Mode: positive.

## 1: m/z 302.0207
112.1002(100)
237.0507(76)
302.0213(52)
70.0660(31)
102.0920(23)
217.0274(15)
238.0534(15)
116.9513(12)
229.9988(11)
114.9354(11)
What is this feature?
Fragments with one fitting formula: 70.0660 C4H8N+. Commonly read as 70.0660 (proline immonium), though other structures fit. Retention time: 1.5 min.

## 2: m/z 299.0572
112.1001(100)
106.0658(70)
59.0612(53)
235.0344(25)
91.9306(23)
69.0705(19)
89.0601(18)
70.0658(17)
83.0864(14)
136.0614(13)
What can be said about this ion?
Fragments with one fitting formula: 106.0658 C7H8N+, 89.0601 C4H9O2+, 70.0658 C4H8N+, 69.0705 C5H9+, 59.0612 C2H7N2+. Commonly read as 89.0601 (polyethylene glycol unit), 70.0658 (proline immonium), though other structures fit. Formula candidates: C16H12ClN2O2+ (80% of fragment height). Retention time: 1.6 min.

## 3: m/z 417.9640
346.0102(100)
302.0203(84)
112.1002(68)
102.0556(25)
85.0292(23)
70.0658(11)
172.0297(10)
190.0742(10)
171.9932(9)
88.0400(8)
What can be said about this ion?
Fragments with one fitting formula: 102.0556 C4H8NO2+, 88.0400 C3H6NO2+, 85.0292 C4H5O2+, 70.0658 C4H8N+. Retention time: 1.6 min.

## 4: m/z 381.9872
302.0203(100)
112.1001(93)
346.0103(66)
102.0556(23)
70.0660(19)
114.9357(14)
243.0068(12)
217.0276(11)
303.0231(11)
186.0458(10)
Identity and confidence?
Probably not a sample metabolite as such: iron adduct ion, FeC13H12NO9+. Retention time: 1.5 min.

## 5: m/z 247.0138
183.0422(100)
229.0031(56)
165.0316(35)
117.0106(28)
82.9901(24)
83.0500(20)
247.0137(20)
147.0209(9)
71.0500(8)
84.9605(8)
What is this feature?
Mass differences fit H2O to 229.0031. Likely formula C5H12O7P2 ([M+H]+, ion C5H13O7P2+). Retention time: 1.6 min.

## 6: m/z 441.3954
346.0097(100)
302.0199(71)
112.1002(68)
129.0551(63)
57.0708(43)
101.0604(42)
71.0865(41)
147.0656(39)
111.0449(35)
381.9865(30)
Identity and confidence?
Ion formula C27H53O4+; adduct and structure open. A better scan would help confirm this. Much of the strong signal is not assigned to this ion. Retention time: 1.5 min.

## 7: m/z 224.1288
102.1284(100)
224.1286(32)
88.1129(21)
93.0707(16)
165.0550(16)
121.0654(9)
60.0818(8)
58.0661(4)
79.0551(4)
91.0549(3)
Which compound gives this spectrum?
Mass differences fit C3H9N to 165.0550. Ion formula C12H18NO3+; adduct and structure open. Retention time: 1.5 min.

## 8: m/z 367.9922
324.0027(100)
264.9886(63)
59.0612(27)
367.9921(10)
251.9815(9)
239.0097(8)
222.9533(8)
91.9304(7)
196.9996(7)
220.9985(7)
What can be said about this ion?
Reads as metal adduct ion. A better scan would help confirm this. Retention time: 1.6 min.

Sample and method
Organism: Homo sapiens
MS platform: Q-Exactive
Preparation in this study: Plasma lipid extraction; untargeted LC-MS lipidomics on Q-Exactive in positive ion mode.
Material: plasma
Method: positive mode LC-MS, Q-Exactive
Clinical group: normal control
Project: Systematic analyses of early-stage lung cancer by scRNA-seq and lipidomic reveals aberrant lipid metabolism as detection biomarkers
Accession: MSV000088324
